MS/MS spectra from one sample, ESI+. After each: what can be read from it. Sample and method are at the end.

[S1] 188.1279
170.117 999 C9H16NO2+
125.096 375 C8H13O+
107.085 339 C8H11+
97.101 289 C7H13+
135.080 259 C9H11O+
142.123 199 C8H16NO+
153.091 190 C9H13O2+
124.112 159 C8H14N+
83.086 126 C6H11+
152.107 82 C9H14NO+
79.054 76 C6H7+
93.070 49 C7H9+
171.101 39
109.101 31
81.070 26
100.112 26
86.060 23
-> [M+H]+ of C9H17NO3; best candidate, uncertain: 9-amino-9-oxononanoic acid, NC(=O)CCCCCCCC(=O)O. Likely class: Fatty Acyls. Observed at 245 s.
Possible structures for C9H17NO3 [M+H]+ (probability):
- 9-amino-9-oxononanoic acid, NC(=O)CCCCCCCC(=O)O: 0.53
- 8-amino-7-oxononanoic acid, CC(N)C(=O)CCCCCC(=O)O: 0.07
- 8-amino-2-methyl-8-oxooctanoic acid, CC(CCCCCC(N)=O)C(=O)O: 0.05
- something else: 0.35

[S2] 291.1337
291.134 999 precursor
245.130 653
273.124 375 C15H17N2O3+
124.076 288 C7H10NO+
274.107 168 C15H16NO4+
246.112 113 C14H16NO3+
228.102 89 C14H14NO2+
273.156 71
230.119 70 C14H16NO2+
159.117 70 C12H15+
157.101 70 C12H13+
203.106 66 C13H15O2+
185.096 65 C13H13O+
202.123 65 C13H16NO+
171.117 64 C13H15+
145.101 59 C11H13+
187.111 58 C13H15O+
199.111 55 C14H15O+
227.106 55
247.146 51
200.107 48 C13H14NO+
189.090 45
162.092 43 C10H12NO+
185.132 42 C14H17+
143.085 42 C11H11+
217.123 42 C14H17O2+
259.109 39
175.112 37 C12H15O+
212.107 36 C14H14NO+
131.085 35 C10H11+
227.141 34
136.076 34 C8H10NO+
173.096 34 C12H13O+
213.090 33
161.096 33 C11H13O+
263.141 32
-> Composition C15H19N2O4+; not identified further. Observed at 237 s.

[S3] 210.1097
210.111 999 precursor
124.076 141 C7H10NO+
112.076 59 C6H10NO+
192.102 59
192.137 49
164.106 40
99.080 38 C6H11O+
195.076 38
150.091 37 C9H12NO+
192.174 36
96.081 24 C6H10N+
121.101 22 C9H13+
165.091 20
178.134 19
107.085 18 C8H11+
105.070 18 C8H9+
182.118 18
81.070 17 C6H9+
164.070 16
123.081 16 C8H11O+
151.112 15
138.091 15 C8H12NO+
164.144 14
193.086 14
192.065 13
168.102 13 C9H14NO2+
109.065 13 C7H9O+
137.096 13 C9H13O+
93.070 13 C7H9+
136.076 12 C8H10NO+
119.086 12 C9H11+
178.086 12
193.123 11
147.081 11
149.097 11
95.049 10 C6H7O+
-> Tentative composition C9H17NNaO3+. Observed at 244 s.

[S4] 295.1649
295.166 999 precursor
277.154 496 C15H21N2O3+
249.160 376 C14H21N2O2+
124.076 203 C7H10NO+
154.086 163 C8H12NO2+
84.081 155 C5H10N+
277.114 143
126.091 140 C7H12NO+
231.101 131 C14H15O3+
249.110 116
203.106 114 C13H15O2+
189.091 110 C12H13O2+
278.139 107 C15H20NO4+
161.096 96 C11H13O+
259.132 93
147.080 81 C10H11O+
231.136 79
190.123 79 C12H16NO+
175.075 74 C11H11O2+
250.107 73 C13H16NO4+
133.101 72 C10H13+
159.117 72 C12H15+
109.065 71 C7H9O+
119.086 70 C9H11+
145.101 69 C11H13+
217.085 64
175.112 64 C12H15O+
138.055 61 C7H8NO2+
135.080 61 C9H11O+
157.101 60 C12H13+
189.127 59 C13H17O+
187.111 58 C13H15O+
250.144 58 C14H20NO3+
232.097 55 C13H14NO3+
259.095 54
171.117 54 C13H15+
-> C15H23N2O4+; most likely C15H22N2O4 as [M+H]+. No structure assigned. Likely class: Carboxylic acids and derivatives. This scan alone may not settle the call. Observed at 235 s.
Possible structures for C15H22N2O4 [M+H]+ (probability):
- H-Tyr-Leu-OH, CC(C)CC(NC(=O)C(N)Cc1ccc(O)cc1)C(=O)O: 0.07
- H-Tyr-Ile-OH, CCC(C)C(NC(=O)C(N)Cc1ccc(O)cc1)C(=O)O: 0.04
- something else: 0.89

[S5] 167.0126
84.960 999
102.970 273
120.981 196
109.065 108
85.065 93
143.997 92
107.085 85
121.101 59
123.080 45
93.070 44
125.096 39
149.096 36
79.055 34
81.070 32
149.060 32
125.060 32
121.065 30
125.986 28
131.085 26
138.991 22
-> Likely inorganic or metal-containing ion. Observed at 257 s.

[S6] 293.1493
293.150 999 precursor
275.138 208 C15H19N2O3+
248.128 155 C14H18NO3+
276.123 108 C15H18NO4+
247.143 69 C14H19N2O2+
187.111 59 C13H15O+
136.076 57 C8H10NO+
261.124 55 C14H17N2O3+
159.117 52 C12H15+
201.090 52 C13H13O2+
202.122 50 C13H16NO+
204.138 50 C13H18NO+
123.079 50
230.118 49 C14H16NO2+
275.100 49
173.096 49 C12H13O+
229.121 48
159.080 45 C11H11O+
124.076 43 C7H10NO+
247.098 43
234.112 42 C13H16NO3+
229.085 41
161.096 37 C11H13O+
201.128 36 C14H17O+
233.129 35 C13H17N2O2+
157.101 35 C12H13+
176.107 34 C11H14NO+
258.113 33 C15H16NO3+
203.106 33 C13H15O2+
145.101 32 C11H13+
275.175 31
175.112 30 C12H15O+
265.154 30 C14H21N2O3+
216.102 29 C13H14NO2+
131.086 29 C10H11+
177.090 29
-> C15H21N2O4+; most likely C15H20N2O4 as [M+H]+. No structure assigned. Observed at 225 s.
Possible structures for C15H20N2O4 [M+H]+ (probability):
- Bripiodionen, CC(C)C1OC(=C2C(=O)C(CC(N)=O)N=C2O)C=CC1C: 0.06
- Epiderstatin, CC1CC(C)C(O)=NC1=CC(=O)CC1CC(=O)N=C(O)C1: 0.05
- something else: 0.89

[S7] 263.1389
263.139 999 precursor
152.071 135 C8H10NO2+
245.127 47
218.117 37 C13H16NO2+
246.112 37 C14H16NO3+
110.060 36 C6H8NO+
176.107 30 C11H14NO+
175.112 28 C12H15O+
157.101 28 C12H13+
203.105 25
124.076 25 C7H10NO+
217.084 24
96.081 24 C6H10N+
217.123 24
171.117 23 C13H15+
147.117 22 C11H15+
202.123 21 C13H16NO+
145.101 20 C11H13+
219.151 20
189.090 20 C12H13O2+
147.081 18 C10H11O+
173.096 18 C12H13O+
159.081 17 C11H11O+
81.070 17 C6H9+
199.111 17
175.074 16 C11H11O2+
131.085 16 C10H11+
119.085 16 C9H11+
105.070 16 C8H9+
161.097 16 C11H13O+
189.127 16 C13H17O+
173.132 15 C13H17+
133.101 14 C10H13+
159.117 13 C12H15+
185.095 13 C13H13O+
143.085 13 C11H11+
-> Composition C14H19N2O3+; not identified further. This scan alone may not settle the call. Observed at 248 s.

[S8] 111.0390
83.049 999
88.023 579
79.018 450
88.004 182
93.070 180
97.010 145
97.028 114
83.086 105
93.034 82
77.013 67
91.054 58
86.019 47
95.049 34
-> Unknown. Observed at 222 s.

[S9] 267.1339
249.125 999
221.129 938 C12H17N2O2+
267.135 904 precursor
250.107 398 C13H16NO4+
89.060 274 C4H9O2+
222.113 254 C12H16NO3+
204.102 247 C12H14NO2+
161.096 166 C11H13O+
203.105 149
206.118 133 C12H16NO2+
176.107 130 C11H14NO+
147.080 118 C10H11O+
175.112 110 C12H15O+
152.107 108 C9H14NO+
194.081 105 C10H12NO3+
133.101 102 C10H13+
189.091 98 C12H13O2+
138.091 96 C8H12NO+
175.075 94 C11H11O2+
249.162 93
221.081 88 C12H13O4+
107.086 86 C8H11+
177.091 86 C11H13O2+
208.097 84 C11H14NO3+
163.075 84 C10H11O2+
232.097 84 C13H14NO3+
180.102 82 C10H14NO2+
124.076 81 C7H10NO+
105.070 77 C8H9+
162.091 76 C10H12NO+
178.123 75 C11H16NO+
149.097 75 C10H13O+
119.085 74 C9H11+
207.102 73 C12H15O3+
159.081 72 C11H11O+
179.105 72
-> C13H19N2O4+; most likely C13H18N2O4 as [M+H]+. No structure assigned. Observed at 217 s.

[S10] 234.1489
234.149 999 precursor
190.122 39 C12H16NO+
216.175 35
216.138 26 C14H18NO+
188.106 25 C12H14NO+
189.102 23
216.101 22
175.087 22
188.142 13 C13H18N+
174.091 12 C11H12NO+
206.117 12 C12H16NO2+
160.112 10 C11H14N+
190.086 9 C11H12NO2+
176.071 9 C10H10NO2+
204.102 9 C12H14NO2+
192.102 8 C11H14NO2+
192.076 8
178.086 8 C10H12NO2+
148.075 8 C9H10NO+
188.071 7
202.050 7
217.098 7
146.097 7 C10H12N+
206.081 7
174.128 6 C12H16N+
145.065 6 C10H9O+
-> Tentative composition C14H20NO2+. Observed at 210 s.

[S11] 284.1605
284.160 999 precursor
266.149 212 C13H20N3O3+
170.092 92 C7H12N3O2+
252.136 84
266.103 55
238.108 51 C12H16NO4+
248.138 50
89.060 49 C4H9O2+
224.164 45
267.136 42
220.097 34 C12H14NO3+
156.077 34 C6H10N3O2+
240.171 29 C12H22N3O2+
266.177 29
224.129 27 C12H18NO3+
110.071 25 C5H8N3+
222.160 23 C12H20N3O+
248.092 23
238.144 20
192.100 20
249.111 19
194.118 19 C11H16NO2+
204.151 18
267.181 17
177.091 17 C11H13O2+
206.129 16 C11H16N3O+
224.104 16
178.087 16 C10H12NO2+
107.086 16 C8H11+
240.135 16 C11H18N3O3+
203.107 16
220.134 15
133.101 15 C10H13+
138.066 15 C6H8N3O+
150.091 14 C9H12NO+
239.140 14 C12H19N2O3+
-> Tentative composition C13H22N3O4+. Observed at 219 s.

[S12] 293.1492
293.150 999 precursor
276.123 289 C15H18NO4+
275.137 259
248.128 255 C14H18NO3+
247.143 145
187.112 126 C13H15O+
229.121 106
230.118 97 C14H16NO2+
201.090 96 C13H13O2+
261.124 96 C14H17N2O3+
173.096 90 C12H13O+
159.081 86 C11H11O+
159.117 86 C12H15+
145.101 83 C11H13+
205.122 75 C13H17O2+
124.076 75 C7H10NO+
247.097 74 C14H15O4+
275.095 71
161.096 67 C11H13O+
229.085 66 C14H13O3+
215.106 65
157.101 64 C12H13+
201.127 64 C14H17O+
220.133 62 C13H18NO2+
187.075 59 C12H11O2+
175.112 59 C12H15O+
131.086 58 C10H11+
119.085 58 C9H11+
189.090 58 C12H13O2+
176.107 58 C11H14NO+
203.106 56 C13H15O2+
133.101 56 C10H13+
202.122 54 C13H16NO+
257.119 54
177.090 52 C11H13O2+
204.138 52 C13H18NO+
-> C15H21N2O4+; most likely C15H20N2O4 as [M+H]+. No structure assigned. Observed at 248 s.
Possible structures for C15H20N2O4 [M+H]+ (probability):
- Bripiodionen, CC(C)C1OC(=C2C(=O)C(CC(N)=O)N=C2O)C=CC1C: 0.06
- Epiderstatin, CC1CC(C)C(O)=NC1=CC(=O)CC1CC(=O)N=C(O)C1: 0.05
- something else: 0.89

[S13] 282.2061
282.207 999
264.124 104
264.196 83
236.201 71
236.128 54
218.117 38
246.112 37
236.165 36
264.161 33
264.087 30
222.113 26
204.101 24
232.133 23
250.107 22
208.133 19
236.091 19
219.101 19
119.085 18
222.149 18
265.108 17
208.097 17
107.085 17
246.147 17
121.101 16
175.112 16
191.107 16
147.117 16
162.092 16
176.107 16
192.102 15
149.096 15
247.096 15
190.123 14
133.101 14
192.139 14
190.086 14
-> Tentative composition C16H28NO3+. Observed at 239 s.

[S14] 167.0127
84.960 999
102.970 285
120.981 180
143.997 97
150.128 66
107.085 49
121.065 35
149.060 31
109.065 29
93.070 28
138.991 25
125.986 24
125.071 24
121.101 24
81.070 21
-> Likely inorganic or metal-containing ion. Observed at 231 s.

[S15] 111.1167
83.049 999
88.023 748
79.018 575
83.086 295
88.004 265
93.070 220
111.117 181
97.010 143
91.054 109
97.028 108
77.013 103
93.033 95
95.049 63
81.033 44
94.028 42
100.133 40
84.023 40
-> Composition C8H15+; not identified further. Observed at 220 s.

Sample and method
Instrument: Q Exactive
Sample: method: C18 reverse phase, Q Exactive, positive ESI; run type: pooled QC
Title: Lab ETNP 2017 and 2018
